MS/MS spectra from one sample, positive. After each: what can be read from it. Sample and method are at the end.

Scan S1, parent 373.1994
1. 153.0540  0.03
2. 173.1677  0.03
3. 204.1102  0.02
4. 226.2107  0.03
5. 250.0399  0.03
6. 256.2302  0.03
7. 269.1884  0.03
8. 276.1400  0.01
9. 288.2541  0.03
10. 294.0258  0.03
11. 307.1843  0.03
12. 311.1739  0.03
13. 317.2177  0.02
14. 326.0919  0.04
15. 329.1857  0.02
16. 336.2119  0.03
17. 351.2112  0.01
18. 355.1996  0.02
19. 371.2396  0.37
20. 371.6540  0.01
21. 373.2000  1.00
Composition C20H30NaO5+; not identified further. This ion alone may not settle the call. Retention time: 4.6 min.

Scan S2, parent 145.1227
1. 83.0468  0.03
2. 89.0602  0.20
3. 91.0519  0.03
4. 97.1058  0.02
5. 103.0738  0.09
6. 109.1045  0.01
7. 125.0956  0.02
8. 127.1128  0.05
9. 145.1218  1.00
Ion C8H17O2+, likely [M+H]+ of C8H16O2; structure open. This scan alone may not settle the call. (p = 0.89). Retention time: 4.6 min.
Peak assignments: 145.1218 = C8H17O2+ (precursor); 127.1128 = C8H15O+ (loss of H2O); 103.0738 = C5H11O2+ (loss of C3H6)
Possible structures for C8H16O2 [M+H]+ (probability): octanoate, CCCCCCCC(=O)O: 0.21; 6-Methylheptanoic acid, CC(C)CCCCC(=O)O: 0.05; Methyl heptanoate, CCCCCCC(=O)OC: 0.04; something else: 0.70

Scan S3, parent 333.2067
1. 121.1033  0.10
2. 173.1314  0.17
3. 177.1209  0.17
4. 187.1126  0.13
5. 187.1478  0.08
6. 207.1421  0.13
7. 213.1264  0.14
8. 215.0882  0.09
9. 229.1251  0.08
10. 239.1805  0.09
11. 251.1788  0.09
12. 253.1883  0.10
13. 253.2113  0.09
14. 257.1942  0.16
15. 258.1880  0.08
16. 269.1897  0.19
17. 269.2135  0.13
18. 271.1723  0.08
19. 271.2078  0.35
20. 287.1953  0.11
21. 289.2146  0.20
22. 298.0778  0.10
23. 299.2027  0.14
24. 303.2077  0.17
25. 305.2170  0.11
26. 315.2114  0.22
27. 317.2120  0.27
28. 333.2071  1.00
Ion C20H29O4+, likely [M+H]+ of C20H28O4; structure open. Retention time: 4.7 min.

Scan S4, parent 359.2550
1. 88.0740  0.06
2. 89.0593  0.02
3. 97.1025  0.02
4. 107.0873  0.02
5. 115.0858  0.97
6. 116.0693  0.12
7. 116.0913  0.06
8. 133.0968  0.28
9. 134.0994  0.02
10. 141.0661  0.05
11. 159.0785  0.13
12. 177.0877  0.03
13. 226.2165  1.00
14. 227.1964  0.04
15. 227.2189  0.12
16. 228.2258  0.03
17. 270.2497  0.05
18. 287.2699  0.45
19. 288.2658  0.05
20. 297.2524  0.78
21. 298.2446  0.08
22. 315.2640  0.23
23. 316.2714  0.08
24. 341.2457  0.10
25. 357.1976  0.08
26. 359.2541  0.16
Ion C18H35N2O5+, likely [M+H]+ of C18H34N2O5; structure open. Class: Carboxylic acids and derivatives. (p = 0.89). Retention time: 4.7 min.
Peak assignments: 359.2541 = C18H35N2O5+ (precursor); 341.2457 = C18H33N2O4+ (loss of H2O); 315.2640 = C17H35N2O3+ (loss of CO2); 297.2524 = C17H33N2O2+ (loss of CH2O3); 287.2699 = C16H35N2O2+ (loss of C2O3); 226.2165 = C14H28NO+; 159.0785 = C11H11O+; 141.0661 = C6H9N2O2+; 133.0968 = C5H13N2O2+; 116.0693 = C5H10NO2+; 115.0858 = C5H11N2O+; 88.0740 = C4H10NO+

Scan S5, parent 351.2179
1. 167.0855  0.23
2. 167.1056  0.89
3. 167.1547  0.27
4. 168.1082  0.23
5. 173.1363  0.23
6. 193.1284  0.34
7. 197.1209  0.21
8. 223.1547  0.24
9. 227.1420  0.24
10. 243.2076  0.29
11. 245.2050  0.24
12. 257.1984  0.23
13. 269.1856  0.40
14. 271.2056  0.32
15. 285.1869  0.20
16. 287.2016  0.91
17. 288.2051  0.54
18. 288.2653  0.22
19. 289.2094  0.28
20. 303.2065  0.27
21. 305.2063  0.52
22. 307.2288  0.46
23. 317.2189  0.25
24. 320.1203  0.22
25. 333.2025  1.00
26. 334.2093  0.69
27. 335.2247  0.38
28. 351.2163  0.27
Tentative composition C20H31O5+. Much of the strong signal is not assigned to this ion. Retention time: 4.7 min.

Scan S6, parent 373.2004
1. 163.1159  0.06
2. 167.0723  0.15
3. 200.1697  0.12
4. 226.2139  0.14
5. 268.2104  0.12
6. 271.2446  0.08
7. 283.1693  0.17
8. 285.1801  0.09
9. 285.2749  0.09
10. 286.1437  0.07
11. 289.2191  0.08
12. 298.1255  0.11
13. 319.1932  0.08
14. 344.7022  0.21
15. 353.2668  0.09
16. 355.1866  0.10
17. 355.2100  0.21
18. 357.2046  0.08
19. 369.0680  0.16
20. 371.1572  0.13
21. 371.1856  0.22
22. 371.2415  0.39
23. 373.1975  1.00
Composition C20H30NaO5+; not identified further. This ion alone may not settle the call. Retention time: 4.7 min.

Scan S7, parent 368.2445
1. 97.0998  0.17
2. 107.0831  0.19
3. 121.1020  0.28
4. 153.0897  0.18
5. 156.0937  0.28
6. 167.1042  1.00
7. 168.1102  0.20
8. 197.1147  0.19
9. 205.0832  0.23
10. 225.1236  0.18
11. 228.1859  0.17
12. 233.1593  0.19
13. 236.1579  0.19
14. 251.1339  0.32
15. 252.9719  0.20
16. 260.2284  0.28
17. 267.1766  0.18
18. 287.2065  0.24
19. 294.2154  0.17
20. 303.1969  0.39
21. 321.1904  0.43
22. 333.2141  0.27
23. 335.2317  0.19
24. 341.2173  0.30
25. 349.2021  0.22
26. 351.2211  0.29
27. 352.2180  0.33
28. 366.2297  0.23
Tentative composition C20H34NO5+. Much of the strong signal is not assigned to this ion. Retention time: 4.7 min.

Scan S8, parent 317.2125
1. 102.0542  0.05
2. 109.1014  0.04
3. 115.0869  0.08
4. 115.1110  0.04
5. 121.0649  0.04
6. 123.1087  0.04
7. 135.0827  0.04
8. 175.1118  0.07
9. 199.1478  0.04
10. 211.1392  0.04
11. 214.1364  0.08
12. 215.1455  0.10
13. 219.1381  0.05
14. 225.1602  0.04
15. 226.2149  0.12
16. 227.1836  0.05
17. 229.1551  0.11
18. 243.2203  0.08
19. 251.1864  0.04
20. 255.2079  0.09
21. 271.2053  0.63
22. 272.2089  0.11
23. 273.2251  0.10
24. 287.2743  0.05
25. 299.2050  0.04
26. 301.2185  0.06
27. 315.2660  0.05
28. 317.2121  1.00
Ion C20H29O3+, likely [M+H]+ of C20H28O3; structure open. (p = 0.79). Retention time: 4.7 min.
Peak assignments: 317.2121 = C20H29O3+ (precursor); 271.2053 = C19H27O+ (loss of CH2O2); 255.2079 = C19H27+ (loss of CH2O3); 219.1381 = C14H19O2+ (loss of C6H10O); 199.1478 = C15H19+; 175.1118 = C12H15O+; 121.0649 = C8H9O+; 115.1110 = C7H15O+; 109.1014 = C8H13+
Possible structures for C20H28O3 [M+H]+ (probability): Pisiferic acid, CC(C)c1cc2c(cc1O)C1(C(=O)O)CCCC(C)(C)C1CC2: 0.14; C=C1C(=O)C23CCC4C(C)(C(=O)O)CCCC4(C)C2CCC1C3: 0.06; something else: 0.80

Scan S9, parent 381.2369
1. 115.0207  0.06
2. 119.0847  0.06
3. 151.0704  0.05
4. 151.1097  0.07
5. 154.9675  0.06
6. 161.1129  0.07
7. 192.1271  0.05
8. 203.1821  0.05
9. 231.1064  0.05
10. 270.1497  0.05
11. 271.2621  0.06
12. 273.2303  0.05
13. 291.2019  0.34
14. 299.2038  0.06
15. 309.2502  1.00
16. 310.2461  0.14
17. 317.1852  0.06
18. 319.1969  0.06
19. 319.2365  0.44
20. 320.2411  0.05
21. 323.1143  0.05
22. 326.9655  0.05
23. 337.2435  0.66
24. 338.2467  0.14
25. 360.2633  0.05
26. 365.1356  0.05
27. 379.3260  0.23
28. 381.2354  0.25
Ion C18H34N2NaO5+, likely [M+Na]+ of C18H34N2O5; structure open. Class: Carboxylic acids and derivatives. This ion alone may not settle the call. (p = 0.84). Retention time: 4.7 min.
Peak assignments: 381.2354 = C18H34N2NaO5+ (precursor); 337.2435 = C17H34N2NaO3+ (loss of CO2); 319.2365 = C17H32N2NaO2+ (loss of CH2O3); 319.1969 = C16H28N2NaO3+ (loss of C2H6O2); 291.2019 = C15H28N2NaO2+ (loss of C3H6O3); 273.2303 = C16H30N2Na+; 151.0704 = C4H11N2O4+

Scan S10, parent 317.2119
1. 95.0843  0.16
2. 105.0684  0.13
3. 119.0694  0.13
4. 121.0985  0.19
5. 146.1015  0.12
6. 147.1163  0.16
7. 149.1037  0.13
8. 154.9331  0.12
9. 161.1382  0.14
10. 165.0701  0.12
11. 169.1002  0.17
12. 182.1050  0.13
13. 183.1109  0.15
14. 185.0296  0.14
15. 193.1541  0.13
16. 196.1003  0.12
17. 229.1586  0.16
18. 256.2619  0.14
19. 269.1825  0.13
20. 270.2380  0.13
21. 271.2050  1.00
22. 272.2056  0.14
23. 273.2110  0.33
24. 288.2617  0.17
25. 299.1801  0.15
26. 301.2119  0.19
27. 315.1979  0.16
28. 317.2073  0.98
Ion C20H29O3+, likely [M+H]+ of C20H28O3; structure open. Retention time: 4.7 min.

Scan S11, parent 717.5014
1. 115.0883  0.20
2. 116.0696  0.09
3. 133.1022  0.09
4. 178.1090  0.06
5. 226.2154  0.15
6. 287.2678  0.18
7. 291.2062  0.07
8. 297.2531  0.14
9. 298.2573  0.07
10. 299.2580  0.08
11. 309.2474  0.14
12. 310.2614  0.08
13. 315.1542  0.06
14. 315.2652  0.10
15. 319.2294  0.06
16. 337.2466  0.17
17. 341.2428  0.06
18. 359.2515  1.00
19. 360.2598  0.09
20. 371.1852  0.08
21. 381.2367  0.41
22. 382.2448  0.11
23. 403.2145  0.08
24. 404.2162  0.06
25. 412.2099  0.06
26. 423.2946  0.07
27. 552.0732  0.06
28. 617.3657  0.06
The ion at 359.2515 would be the monomer if this is a proton-bound dimer. Fragments with one fitting formula: 116.0696 C5H10NO2+, 115.0883 C5H11N2O+. Retention time: 4.7 min.

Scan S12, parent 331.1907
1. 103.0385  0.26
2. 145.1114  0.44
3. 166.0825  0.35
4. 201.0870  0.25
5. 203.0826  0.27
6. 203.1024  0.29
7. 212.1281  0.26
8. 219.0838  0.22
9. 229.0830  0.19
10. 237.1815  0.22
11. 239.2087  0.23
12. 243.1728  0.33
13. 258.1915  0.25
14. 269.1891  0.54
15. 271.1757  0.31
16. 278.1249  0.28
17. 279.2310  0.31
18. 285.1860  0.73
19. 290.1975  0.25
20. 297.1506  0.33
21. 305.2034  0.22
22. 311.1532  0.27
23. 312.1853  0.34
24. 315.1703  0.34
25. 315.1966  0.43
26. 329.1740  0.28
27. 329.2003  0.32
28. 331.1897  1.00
Tentative composition C20H27O4+. Much of the strong signal is not assigned to this ion. Retention time: 4.8 min.

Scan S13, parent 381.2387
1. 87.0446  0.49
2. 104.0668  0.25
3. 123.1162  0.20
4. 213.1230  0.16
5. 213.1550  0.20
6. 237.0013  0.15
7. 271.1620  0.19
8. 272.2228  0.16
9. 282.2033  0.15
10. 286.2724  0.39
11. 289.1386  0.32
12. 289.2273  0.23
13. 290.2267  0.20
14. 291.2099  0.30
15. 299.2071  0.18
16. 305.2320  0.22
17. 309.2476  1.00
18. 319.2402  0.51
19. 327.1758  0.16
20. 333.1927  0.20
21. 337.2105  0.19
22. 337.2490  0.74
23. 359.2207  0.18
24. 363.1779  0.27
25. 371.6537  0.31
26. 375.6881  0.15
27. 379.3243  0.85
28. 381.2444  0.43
Ion C18H34N2NaO5+, likely [M+Na]+ of C18H34N2O5; structure open. This ion alone may not settle the call. (p = 0.81). Retention time: 4.8 min.
Peak assignments: 337.2490 = C17H34N2NaO3+ (loss of CO2); 309.2476 = C16H34N2NaO2+ (loss of C2O3); 305.2320 = C16H33O5+ (loss of C2HN2Na); 272.2228 = C15H30NO3+; 213.1550 = C9H22N2NaO2+; 123.1162 = C9H15+; 87.0446 = C4H7O2+

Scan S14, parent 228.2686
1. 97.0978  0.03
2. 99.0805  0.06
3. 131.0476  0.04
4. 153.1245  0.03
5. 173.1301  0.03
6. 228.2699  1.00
Tentative composition C15H34N+. Retention time: 4.8 min.

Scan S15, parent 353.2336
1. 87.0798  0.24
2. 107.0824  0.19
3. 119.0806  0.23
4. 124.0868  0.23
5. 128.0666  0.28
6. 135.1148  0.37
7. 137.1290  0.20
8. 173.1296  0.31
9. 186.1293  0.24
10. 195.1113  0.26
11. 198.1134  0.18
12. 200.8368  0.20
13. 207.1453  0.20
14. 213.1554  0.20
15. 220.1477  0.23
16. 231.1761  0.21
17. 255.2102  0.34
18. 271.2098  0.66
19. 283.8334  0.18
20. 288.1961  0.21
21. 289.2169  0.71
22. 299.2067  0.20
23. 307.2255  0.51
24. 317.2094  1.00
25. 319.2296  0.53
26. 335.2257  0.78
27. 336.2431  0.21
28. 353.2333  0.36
Tentative composition C20H33O5+. Retention time: 4.8 min.

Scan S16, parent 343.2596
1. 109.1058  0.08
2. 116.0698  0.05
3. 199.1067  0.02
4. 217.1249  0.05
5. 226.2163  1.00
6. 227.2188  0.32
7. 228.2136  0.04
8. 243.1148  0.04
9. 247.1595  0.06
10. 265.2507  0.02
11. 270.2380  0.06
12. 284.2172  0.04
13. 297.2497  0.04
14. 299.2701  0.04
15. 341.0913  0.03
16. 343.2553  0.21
Tentative composition C18H35N2O4+. (p = 0.64). Retention time: 4.9 min.
Peak assignments: 343.2553 = C18H35N2O4+ (precursor); 299.2701 = C17H35N2O2+ (loss of CO2); 226.2163 = C14H28NO+; 116.0698 = C5H10NO2+
Possible structures for C18H34N2O4 [M+H]+ (probability): 2-[2-(dodecanoylamino)ethylamino]-4-oxobutanoic acid, CCCCCCCCCCCC(=O)NCCNC(CC=O)C(=O)O: 0.28; something else: 0.72

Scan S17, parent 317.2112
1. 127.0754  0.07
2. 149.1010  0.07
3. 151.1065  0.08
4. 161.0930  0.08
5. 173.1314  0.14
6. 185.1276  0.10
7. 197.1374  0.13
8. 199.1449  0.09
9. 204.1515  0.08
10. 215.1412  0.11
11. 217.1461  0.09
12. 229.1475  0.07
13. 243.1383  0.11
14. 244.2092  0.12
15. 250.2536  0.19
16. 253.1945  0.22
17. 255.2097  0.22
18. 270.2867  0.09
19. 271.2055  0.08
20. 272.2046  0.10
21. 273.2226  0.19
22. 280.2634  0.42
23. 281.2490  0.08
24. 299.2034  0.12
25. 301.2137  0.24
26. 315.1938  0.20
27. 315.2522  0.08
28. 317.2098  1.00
Ion C20H29O3+, likely [M+H]+ of C20H28O3; structure open. Retention time: 4.9 min.

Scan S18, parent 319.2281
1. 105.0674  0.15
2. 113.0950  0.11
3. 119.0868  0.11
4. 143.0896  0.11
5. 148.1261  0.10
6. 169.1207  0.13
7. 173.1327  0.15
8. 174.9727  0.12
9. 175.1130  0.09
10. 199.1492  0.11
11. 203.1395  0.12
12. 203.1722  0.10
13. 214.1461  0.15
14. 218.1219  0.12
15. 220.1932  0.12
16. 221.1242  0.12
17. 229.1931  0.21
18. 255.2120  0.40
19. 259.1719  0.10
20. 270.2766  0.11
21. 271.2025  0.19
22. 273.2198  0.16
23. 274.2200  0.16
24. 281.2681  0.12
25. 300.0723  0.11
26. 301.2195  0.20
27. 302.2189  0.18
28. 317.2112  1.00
Tentative composition C20H31O3+. Retention time: 4.9 min.

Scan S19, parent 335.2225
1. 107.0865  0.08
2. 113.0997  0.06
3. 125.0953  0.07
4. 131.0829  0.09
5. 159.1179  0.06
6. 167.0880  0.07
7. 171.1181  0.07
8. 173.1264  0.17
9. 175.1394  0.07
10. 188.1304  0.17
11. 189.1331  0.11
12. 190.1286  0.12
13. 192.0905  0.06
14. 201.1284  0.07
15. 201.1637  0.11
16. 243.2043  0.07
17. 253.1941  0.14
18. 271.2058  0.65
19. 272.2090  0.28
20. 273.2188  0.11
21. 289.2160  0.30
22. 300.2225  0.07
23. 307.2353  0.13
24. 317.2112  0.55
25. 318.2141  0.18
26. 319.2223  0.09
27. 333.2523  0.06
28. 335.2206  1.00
Ion C20H31O4+, likely [M+H]+ of C20H30O4; structure open. (p = 0.79). Retention time: 4.9 min.
Peak assignments: 335.2206 = C20H31O4+ (precursor); 317.2112 = C20H29O3+ (loss of H2O); 289.2160 = C19H29O2+ (loss of CH2O2); 273.2188 = C19H29O+ (loss of CH2O3); 271.2058 = C19H27O+ (loss of CH2O2 + H2O); 253.1941 = C19H25+ (loss of CH6O4); 201.1637 = C15H21+; 201.1284 = C14H17O+; 171.1181 = C13H15+; 159.1179 = C12H15+; 125.0953 = C8H13O+; 107.0865 = C8H11+

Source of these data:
Organism: Homo sapiens
MS platform: maXis
Preparation in this study: Skin swab extracts analysed by LC-MS/MS on a maXis qTOF instrument.
Material: skin swab extract
Project: skin swabs
